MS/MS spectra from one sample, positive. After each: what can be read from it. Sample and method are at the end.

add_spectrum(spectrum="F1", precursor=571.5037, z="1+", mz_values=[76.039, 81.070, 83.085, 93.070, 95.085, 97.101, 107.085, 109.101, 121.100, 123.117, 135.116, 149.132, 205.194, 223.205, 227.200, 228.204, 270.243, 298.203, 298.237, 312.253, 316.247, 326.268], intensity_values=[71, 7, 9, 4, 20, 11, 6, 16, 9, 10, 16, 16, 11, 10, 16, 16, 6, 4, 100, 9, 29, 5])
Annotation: Ranked ion formulas (unconfirmed): C33H67N2O5+, score 0.68. If C33H67N2O5+: peaks explained: 326.268 C19H36NO3+, 316.247 C17H34NO4+, 312.253 C18H34NO3+, 298.237 C17H32NO3+, 270.243 C16H32NO2+, 227.200 C14H27O2+, 223.205 C15H27O+, 205.194 C15H25+, 149.132 C11H17+, 135.116 C10H15+, 123.117 C9H15+, 109.101 C8H13+, 107.085 C8H11+, 97.101 C7H13+, 95.085 C7H11+, 83.085 C6H11+, 81.070 C6H9+, 76.039 C2H6NO2+. Eluted at 11.6 min.

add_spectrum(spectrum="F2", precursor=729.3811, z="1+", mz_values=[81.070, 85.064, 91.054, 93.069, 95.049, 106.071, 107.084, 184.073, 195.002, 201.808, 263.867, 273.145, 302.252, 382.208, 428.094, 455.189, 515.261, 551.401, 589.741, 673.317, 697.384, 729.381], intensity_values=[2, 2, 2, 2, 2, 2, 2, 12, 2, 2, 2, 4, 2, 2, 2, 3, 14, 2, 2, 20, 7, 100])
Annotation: Losses from the precursor: C4H8 to 673.317. Fragments with one fitting formula: 95.049 C6H7O+, 93.069 C7H9+, 91.054 C7H7+, 81.070 C6H9+. Eluted at 10.5 min.

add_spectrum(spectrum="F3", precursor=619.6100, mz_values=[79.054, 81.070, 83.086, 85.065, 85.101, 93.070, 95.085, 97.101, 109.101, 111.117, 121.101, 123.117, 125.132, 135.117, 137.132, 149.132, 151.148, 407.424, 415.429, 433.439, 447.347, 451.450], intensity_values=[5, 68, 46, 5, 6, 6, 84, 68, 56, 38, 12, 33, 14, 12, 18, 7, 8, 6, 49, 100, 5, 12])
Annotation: Ranked ion formulas (unconfirmed): C40H79N2O2+, score 0.21. Fragments with one fitting formula: 151.148 C11H19+, 149.132 C11H17+, 137.132 C10H17+, 135.117 C10H15+, 125.132 C9H17+, 123.117 C9H15+, 111.117 C8H15+, 109.101 C8H13+, 97.101 C7H13+, 95.085 C7H11+, 93.070 C7H9+, 85.101 C6H13+, 85.065 C5H9O+, 83.086 C6H11+, 81.070 C6H9+, 79.054 C6H7+. Eluted at 11.7 min.

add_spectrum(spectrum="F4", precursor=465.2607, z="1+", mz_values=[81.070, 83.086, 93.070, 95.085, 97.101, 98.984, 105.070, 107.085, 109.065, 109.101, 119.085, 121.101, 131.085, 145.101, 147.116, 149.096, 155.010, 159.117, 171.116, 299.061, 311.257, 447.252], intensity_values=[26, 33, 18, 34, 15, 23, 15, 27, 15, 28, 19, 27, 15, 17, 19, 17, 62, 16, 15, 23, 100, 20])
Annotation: Best ion formula, uncertain: C22H42O8P+. A better scan would help confirm this. Estimated probability 0.79. Eluted at 10.2 min.
Fragment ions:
- 311.257 C19H35O3+
- 171.116 C13H15+
- 159.117 C12H15+
- 155.010 C3H8O5P+
- 149.096 C10H13O+
- 147.116 C11H15+
- 131.085 C10H11+
- 119.085 C9H11+
- 109.101 C8H13+
- 109.065 C7H9O+
- 107.085 C8H11+
- 105.070 C8H9+
- 98.984 H4O4P+
- 97.101 C7H13+
- 95.085 C7H11+
- 93.070 C7H9+
- 83.086 C6H11+
- 81.070 C6H9+

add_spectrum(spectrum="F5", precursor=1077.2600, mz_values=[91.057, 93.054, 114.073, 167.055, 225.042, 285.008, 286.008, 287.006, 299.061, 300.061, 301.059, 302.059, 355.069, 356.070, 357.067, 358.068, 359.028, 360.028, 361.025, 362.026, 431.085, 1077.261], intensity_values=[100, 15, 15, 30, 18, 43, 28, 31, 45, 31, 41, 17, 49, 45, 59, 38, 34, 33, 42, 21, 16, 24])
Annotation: Fragments with one fitting formula: 93.054 C3H9O3+. Eluted at 13.0 min.

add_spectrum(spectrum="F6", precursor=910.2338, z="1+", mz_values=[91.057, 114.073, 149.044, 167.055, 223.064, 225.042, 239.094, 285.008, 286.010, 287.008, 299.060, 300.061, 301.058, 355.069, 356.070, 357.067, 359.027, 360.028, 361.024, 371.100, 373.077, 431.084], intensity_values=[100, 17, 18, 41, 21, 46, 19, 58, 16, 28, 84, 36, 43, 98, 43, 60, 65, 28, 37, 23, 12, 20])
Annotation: Reads as siloxane background ion. Estimated probability 0.95. Eluted at 11.8 min.

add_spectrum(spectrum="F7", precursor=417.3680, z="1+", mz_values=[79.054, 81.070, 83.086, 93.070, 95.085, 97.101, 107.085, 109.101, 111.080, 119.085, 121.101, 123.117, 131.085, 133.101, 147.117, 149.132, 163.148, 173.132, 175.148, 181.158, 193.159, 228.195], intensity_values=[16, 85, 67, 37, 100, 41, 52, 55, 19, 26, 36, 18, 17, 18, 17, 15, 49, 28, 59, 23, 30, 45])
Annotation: Ranked ion formulas (unconfirmed): C23H49N2O4+, score 0.67. If C23H49N2O4+: assigned ions: 228.195 C13H26NO2+, 193.159 C13H21O+, 181.158 C12H21O+, 175.148 C13H19+, 173.132 C13H17+, 163.148 C12H19+, 149.132 C11H17+, 147.117 C11H15+, 131.085 C10H11+, 123.117 C9H15+, 119.085 C9H11+, 111.080 C7H11O+, 109.101 C8H13+, 107.085 C8H11+, 97.101 C7H13+, 95.085 C7H11+, 93.070 C7H9+, 83.086 C6H11+, 81.070 C6H9+, 79.054 C6H7+. Eluted at 11.4 min.

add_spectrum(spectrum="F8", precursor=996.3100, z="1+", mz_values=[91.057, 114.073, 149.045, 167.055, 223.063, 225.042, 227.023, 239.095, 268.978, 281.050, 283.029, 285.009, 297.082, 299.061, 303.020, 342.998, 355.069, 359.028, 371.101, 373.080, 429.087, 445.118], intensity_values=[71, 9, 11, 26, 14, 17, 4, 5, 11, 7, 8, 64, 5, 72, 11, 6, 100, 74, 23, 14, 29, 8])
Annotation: Reads as siloxane background ion. Estimated probability 0.95. Eluted at 11.2 min.

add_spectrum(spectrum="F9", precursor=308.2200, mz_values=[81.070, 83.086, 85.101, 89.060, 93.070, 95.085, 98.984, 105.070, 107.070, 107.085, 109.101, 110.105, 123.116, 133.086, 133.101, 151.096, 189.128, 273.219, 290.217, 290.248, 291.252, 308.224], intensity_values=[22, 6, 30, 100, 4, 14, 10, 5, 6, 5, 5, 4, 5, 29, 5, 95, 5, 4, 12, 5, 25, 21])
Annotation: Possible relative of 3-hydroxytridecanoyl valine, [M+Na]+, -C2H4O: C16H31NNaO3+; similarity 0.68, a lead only. Fragments with one fitting formula: 123.116 C9H15+, 109.101 C8H13+, 107.085 C8H11+, 107.070 C4H11O3+, 105.070 C8H9+, 95.085 C7H11+, 89.060 C4H9O2+, 85.101 C6H13+, 83.086 C6H11+, 81.070 C6H9+. Eluted at 10.4 min.

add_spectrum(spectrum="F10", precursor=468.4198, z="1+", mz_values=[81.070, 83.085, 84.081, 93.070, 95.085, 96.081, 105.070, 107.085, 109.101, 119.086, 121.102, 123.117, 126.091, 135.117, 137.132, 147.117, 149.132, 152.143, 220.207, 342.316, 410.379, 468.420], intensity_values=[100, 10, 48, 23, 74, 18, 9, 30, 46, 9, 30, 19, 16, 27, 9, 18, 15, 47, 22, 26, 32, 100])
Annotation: C32H54NO+; most likely C32H53NO as [M+H]+. No structure assigned. Estimated probability 0.86. Eluted at 12.9 min.
Fragment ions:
- 468.420 C32H54NO+ precursor
- 410.379 C29H48N+
- 342.316 C24H40N+
- 152.143 C10H18N+
- 149.132 C11H17+
- 147.117 C11H15+
- 137.132 C10H17+
- 135.117 C10H15+
- 126.091 C7H12NO+
- 123.117 C9H15+
- 119.086 C9H11+
- 109.101 C8H13+
- 107.085 C8H11+
- 105.070 C8H9+
- 96.081 C6H10N+
- 95.085 C7H11+
- 93.070 C7H9+
- 84.081 C5H10N+
- 83.085 C6H11+
- 81.070 C6H9+

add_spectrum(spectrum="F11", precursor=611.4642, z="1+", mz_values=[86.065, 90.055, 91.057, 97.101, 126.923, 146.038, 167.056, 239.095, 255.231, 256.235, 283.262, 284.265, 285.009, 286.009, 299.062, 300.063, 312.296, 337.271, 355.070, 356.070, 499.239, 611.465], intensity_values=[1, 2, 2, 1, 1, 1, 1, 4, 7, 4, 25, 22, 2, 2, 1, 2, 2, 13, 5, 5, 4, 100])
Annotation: Best ion formula, uncertain: C37H64NaO5+. This ion alone may not settle the call. Eluted at 12.8 min.

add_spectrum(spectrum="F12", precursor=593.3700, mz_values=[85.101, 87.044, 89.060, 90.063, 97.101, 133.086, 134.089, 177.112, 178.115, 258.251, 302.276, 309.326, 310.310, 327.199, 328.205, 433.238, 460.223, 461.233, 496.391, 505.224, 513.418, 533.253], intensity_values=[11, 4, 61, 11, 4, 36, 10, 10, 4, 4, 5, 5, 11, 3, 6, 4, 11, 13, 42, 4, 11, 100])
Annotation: Fragments with one fitting formula: 89.060 C4H9O2+, 85.101 C6H13+. Eluted at 11.4 min.

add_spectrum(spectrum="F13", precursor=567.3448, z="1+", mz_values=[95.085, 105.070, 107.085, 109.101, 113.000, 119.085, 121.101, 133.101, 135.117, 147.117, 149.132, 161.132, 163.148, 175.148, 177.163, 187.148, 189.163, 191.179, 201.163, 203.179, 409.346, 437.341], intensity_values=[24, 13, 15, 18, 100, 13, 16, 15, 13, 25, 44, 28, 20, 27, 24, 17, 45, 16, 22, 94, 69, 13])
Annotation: Ranked ion formulas (unconfirmed): C31H52O7P+, score 0.30. Fragments with one fitting formula: 163.148 C12H19+, 161.132 C12H17+, 149.132 C11H17+, 147.117 C11H15+, 135.117 C10H15+, 119.085 C9H11+, 109.101 C8H13+, 107.085 C8H11+, 105.070 C8H9+, 95.085 C7H11+. Eluted at 9.7 min.

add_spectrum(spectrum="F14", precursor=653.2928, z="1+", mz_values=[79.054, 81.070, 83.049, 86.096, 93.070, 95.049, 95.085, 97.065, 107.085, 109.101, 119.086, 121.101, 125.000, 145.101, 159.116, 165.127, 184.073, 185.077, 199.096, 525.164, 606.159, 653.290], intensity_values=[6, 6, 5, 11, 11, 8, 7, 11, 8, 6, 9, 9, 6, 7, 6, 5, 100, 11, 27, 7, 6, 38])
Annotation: Fragments with one fitting formula: 159.116 C12H15+, 119.086 C9H11+, 109.101 C8H13+, 107.085 C8H11+, 97.065 C6H9O+, 95.085 C7H11+, 95.049 C6H7O+, 93.070 C7H9+, 86.096 C5H12N+, 83.049 C5H7O+, 81.070 C6H9+, 79.054 C6H7+. Eluted at 10.2 min.

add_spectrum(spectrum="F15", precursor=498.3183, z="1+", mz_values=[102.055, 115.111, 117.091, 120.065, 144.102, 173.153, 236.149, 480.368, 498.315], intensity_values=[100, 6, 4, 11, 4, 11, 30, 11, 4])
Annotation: Best ion formula, uncertain: C23H49NO8P+. Estimated probability 0.50. Eluted at 10.3 min.
Possible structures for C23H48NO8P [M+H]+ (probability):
- CCCCCCCCCCCCCCCCOCC(O)COP(=O)(O)OC(C)C(N)C(=O)O: 0.10
- something else: 0.90
Fragment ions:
- 498.315 C23H49NO8P+ precursor
- 236.149 C10H22NO5+
- 173.153 C10H21O2+
- 144.102 C7H14NO2+
- 120.065 C4H10NO3+
- 115.111 C7H15O+
- 102.055 C4H8NO2+

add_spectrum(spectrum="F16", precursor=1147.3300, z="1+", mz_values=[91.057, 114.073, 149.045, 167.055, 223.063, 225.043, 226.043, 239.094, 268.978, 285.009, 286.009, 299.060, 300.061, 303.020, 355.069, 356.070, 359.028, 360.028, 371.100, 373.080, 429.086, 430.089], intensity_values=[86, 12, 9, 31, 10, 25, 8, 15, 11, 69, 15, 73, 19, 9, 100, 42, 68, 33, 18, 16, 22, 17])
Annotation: Reads as siloxane background ion. Estimated probability 0.95. Eluted at 12.0 min.

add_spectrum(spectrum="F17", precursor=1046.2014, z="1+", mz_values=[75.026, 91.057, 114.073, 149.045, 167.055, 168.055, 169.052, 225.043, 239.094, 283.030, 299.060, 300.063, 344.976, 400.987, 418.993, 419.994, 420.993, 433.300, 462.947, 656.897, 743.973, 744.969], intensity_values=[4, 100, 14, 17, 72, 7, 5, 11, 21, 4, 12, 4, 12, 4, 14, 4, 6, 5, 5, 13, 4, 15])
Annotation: Reads as siloxane background ion. Estimated probability 0.95. Eluted at 12.4 min.

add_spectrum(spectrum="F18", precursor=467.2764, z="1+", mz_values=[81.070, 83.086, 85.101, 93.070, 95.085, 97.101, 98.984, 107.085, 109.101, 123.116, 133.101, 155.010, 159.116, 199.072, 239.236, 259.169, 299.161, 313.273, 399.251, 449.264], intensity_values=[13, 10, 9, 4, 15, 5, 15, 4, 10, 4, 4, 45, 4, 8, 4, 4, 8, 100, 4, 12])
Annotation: Best ion formula, uncertain: C22H44O8P+. Likely class: Glycerophospholipids. Estimated probability 0.81. Eluted at 10.4 min.
Fragment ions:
- 449.264 C22H42O7P+
- 313.273 C19H37O3+
- 299.161 C12H28O6P+
- 199.072 C6H16O5P+
- 155.010 C3H8O5P+
- 123.116 C9H15+
- 109.101 C8H13+
- 107.085 C8H11+
- 98.984 H4O4P+
- 97.101 C7H13+
- 95.085 C7H11+
- 85.101 C6H13+
- 83.086 C6H11+
- 81.070 C6H9+

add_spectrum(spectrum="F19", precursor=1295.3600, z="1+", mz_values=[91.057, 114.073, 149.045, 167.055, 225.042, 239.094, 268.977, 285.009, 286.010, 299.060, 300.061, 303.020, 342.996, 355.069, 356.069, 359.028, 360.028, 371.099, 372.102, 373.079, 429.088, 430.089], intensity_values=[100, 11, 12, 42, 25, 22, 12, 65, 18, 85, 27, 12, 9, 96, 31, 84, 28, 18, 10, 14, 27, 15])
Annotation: Reads as siloxane background ion. Estimated probability 0.95. Eluted at 11.6 min.
